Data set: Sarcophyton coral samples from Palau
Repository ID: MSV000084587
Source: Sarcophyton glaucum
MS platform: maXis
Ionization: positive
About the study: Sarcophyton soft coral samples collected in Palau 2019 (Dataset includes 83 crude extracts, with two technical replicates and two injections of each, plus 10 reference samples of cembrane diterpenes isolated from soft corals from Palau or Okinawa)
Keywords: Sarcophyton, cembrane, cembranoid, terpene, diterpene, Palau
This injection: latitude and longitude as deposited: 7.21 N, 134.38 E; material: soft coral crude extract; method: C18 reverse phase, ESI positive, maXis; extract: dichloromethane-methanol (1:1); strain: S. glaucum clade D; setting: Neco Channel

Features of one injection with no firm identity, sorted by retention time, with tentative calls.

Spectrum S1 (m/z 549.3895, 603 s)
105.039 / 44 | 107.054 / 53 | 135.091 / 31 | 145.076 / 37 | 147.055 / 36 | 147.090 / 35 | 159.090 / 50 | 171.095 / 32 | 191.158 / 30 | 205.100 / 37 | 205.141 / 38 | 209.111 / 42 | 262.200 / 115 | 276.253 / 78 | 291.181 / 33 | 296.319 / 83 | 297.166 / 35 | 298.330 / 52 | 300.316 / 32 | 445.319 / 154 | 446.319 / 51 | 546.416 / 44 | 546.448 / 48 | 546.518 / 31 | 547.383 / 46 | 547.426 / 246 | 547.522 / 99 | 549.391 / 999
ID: Small ions: 135.091 C8H11N2+. No confident formula. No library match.

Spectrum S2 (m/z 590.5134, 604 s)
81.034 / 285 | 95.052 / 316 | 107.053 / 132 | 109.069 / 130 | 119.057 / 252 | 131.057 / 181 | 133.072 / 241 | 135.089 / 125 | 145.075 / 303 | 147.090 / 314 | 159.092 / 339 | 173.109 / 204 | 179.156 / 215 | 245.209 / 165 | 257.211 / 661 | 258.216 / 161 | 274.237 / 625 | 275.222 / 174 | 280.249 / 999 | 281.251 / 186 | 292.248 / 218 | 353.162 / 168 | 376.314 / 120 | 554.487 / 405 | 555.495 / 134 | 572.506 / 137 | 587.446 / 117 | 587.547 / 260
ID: Small ions: 81.034 C5H5O+. No confident formula. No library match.

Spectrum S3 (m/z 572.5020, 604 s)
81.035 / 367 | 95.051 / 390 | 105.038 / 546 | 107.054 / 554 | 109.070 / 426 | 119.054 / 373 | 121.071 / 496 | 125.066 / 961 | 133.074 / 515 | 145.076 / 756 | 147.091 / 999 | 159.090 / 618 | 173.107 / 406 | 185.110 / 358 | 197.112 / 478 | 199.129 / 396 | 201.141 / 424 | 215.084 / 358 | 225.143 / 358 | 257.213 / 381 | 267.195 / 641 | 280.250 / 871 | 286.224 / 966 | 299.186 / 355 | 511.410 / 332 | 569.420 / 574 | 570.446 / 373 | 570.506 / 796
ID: No confident formula. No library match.

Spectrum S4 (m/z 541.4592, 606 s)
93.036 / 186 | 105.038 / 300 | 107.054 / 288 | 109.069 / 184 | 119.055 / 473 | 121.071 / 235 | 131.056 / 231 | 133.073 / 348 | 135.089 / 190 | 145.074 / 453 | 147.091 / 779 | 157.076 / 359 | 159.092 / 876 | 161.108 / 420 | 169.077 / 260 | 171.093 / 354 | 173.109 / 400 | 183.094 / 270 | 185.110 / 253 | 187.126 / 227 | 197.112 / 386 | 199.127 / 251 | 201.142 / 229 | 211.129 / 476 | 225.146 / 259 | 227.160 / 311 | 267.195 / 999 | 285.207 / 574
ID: Small ions: 161.108 C10H13N2+. No confident formula. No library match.

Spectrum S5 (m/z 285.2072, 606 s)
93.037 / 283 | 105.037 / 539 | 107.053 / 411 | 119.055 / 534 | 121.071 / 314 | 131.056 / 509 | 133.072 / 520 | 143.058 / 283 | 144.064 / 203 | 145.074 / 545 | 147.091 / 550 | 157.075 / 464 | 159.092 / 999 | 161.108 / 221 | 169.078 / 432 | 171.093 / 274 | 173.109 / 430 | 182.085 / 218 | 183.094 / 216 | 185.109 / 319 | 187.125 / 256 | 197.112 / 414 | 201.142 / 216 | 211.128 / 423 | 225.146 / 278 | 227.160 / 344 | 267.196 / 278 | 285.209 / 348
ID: Mass differences fit H2O to 267.196. No confident formula. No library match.

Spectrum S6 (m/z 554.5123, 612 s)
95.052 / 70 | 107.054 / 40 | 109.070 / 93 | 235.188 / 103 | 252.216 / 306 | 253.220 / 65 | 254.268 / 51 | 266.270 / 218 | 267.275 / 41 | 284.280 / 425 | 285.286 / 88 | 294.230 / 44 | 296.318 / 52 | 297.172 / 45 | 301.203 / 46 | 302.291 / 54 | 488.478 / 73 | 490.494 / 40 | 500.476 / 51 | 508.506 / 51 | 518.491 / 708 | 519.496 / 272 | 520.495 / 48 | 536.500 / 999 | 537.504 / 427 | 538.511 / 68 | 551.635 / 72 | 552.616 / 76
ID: Mass differences fit H2O to 536.500, 2 H2O to 518.491. No confident formula. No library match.

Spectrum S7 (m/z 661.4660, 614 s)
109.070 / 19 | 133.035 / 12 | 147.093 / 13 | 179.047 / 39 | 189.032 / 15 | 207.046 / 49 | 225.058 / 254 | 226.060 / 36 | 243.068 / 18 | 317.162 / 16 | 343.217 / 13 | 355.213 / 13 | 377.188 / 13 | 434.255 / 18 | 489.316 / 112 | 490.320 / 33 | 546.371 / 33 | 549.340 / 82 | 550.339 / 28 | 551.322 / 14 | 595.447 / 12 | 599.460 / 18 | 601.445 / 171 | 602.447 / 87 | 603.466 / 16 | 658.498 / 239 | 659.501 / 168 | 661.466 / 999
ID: Tentative composition C37H66NaO8+.

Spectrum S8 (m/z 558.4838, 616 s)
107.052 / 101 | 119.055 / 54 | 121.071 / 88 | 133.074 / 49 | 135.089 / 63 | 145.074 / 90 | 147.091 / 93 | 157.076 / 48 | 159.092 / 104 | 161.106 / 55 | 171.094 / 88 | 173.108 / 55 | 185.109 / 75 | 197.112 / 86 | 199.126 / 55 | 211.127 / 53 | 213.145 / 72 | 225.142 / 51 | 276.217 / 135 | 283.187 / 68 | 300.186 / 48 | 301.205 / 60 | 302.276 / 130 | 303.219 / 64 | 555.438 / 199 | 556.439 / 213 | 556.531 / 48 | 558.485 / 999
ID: No confident formula. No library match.

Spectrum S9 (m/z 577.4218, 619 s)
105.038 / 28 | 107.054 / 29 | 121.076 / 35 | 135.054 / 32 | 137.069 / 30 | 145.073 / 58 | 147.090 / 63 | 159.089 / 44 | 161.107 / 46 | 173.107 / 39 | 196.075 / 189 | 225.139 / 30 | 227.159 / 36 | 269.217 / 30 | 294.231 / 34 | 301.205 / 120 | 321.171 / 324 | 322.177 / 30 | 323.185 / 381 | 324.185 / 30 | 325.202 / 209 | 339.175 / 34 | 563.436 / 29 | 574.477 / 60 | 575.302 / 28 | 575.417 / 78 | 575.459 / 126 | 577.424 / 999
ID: Small ions: 161.107 C10H13N2+. No confident formula. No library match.

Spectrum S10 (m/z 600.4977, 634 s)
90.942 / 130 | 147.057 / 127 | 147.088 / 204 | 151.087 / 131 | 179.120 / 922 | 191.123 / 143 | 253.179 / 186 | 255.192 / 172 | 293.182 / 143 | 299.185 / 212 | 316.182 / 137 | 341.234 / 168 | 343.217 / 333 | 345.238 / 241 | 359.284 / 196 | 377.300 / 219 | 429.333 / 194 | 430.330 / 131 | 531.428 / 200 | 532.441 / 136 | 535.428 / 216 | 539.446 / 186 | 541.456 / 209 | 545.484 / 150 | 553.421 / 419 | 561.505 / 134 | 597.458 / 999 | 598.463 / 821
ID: Small ions: 151.087 C8H11N2O+. No confident formula. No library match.

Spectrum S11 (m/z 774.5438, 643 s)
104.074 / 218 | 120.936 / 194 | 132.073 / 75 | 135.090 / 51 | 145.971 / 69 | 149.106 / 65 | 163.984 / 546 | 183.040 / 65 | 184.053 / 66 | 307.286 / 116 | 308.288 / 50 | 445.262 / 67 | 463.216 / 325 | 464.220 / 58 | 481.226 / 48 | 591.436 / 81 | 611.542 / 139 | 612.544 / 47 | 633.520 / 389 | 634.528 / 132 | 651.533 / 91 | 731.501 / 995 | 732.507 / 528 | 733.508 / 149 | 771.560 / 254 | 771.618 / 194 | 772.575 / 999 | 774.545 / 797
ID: Tentative composition C45H77NO7P+. A better scan would help confirm this.

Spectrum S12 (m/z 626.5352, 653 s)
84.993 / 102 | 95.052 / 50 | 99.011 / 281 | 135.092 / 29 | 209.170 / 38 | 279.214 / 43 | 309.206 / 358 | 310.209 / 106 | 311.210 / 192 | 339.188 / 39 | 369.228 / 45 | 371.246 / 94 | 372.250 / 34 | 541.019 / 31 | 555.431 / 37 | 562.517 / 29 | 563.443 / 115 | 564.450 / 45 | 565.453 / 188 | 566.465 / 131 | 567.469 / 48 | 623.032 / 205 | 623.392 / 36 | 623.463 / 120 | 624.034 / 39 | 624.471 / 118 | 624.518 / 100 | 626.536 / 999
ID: No confident formula. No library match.

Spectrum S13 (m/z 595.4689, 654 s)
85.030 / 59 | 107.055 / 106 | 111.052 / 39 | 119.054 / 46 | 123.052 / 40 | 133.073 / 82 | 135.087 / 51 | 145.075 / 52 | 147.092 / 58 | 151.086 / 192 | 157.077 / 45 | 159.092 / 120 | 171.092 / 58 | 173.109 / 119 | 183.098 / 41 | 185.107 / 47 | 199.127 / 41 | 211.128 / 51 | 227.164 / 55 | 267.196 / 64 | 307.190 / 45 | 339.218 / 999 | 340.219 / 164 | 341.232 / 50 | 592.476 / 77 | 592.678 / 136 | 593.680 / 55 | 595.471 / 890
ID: No confident formula. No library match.

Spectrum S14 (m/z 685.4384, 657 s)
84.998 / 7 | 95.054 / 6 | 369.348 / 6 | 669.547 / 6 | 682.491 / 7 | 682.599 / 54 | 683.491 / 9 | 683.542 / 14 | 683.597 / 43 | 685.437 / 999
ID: Tentative composition C42H63NaO4P+. Another ion of the same compound would help confirm this.

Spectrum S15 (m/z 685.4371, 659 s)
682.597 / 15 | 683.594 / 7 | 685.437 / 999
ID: Composition C42H63NaO4P+; not identified further. Another ion of the same compound would help confirm this.

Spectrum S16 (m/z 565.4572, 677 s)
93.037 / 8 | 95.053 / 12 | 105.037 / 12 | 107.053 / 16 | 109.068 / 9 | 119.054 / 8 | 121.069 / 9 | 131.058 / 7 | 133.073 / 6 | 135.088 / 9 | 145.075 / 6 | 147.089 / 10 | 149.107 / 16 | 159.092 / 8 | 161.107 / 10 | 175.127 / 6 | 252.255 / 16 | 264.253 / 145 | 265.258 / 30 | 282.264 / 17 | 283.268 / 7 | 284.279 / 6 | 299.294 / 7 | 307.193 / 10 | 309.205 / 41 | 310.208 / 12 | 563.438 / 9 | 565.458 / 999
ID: Small ions: 161.107 C10H13N2+. No confident formula. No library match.

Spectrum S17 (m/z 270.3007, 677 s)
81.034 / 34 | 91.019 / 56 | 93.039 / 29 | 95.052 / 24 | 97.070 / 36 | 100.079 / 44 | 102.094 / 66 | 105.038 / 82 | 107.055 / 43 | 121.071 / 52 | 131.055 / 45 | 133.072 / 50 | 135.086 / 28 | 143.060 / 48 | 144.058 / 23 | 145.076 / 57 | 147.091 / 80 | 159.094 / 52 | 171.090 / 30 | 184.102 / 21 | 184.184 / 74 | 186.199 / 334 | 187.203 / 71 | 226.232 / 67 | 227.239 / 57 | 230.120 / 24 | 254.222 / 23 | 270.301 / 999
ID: No confident formula. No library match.

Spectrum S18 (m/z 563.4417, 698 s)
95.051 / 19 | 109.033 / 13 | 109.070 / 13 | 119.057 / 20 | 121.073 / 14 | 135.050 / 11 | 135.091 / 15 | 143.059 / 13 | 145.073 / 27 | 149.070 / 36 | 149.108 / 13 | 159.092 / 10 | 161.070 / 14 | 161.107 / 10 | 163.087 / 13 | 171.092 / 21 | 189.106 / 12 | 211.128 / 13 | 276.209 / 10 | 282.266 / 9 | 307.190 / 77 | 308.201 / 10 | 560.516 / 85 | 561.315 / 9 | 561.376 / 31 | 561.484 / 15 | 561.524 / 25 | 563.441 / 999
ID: Small ions: 161.107 C10H13N2+, 149.108 C9H13N2+. No confident formula. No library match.

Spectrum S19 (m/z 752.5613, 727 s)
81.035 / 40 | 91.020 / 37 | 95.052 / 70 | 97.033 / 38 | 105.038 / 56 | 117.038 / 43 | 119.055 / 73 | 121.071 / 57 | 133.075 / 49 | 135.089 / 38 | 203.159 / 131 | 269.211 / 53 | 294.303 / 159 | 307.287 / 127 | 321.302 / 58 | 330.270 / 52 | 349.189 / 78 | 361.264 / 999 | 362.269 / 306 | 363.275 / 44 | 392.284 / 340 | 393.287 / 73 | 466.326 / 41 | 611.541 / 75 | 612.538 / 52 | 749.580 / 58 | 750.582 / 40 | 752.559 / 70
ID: Composition C43H79NO7P+; not identified further. A better scan would help confirm this.
